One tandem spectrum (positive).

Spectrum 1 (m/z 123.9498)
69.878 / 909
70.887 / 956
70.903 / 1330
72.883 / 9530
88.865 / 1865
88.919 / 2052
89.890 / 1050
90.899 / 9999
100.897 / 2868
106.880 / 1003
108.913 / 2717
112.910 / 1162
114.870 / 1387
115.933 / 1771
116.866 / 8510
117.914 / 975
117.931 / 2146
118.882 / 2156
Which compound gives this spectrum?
Likely inorganic or metal-containing ion. (p = 0.80). Retention time: 585 s.

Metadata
Mass spectrometer: impact HD
Preparation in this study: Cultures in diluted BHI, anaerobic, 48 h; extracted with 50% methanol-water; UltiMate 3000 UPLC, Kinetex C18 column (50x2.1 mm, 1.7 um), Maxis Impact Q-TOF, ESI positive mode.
Medium: diluted BHI
Run type: medium control
Treatment: coffee extract
Time: 48 h
Extract: 50% methanol-water
Setting: anaerobic
Project: Human Gut Bacteria Pilot Biotransformation
Repository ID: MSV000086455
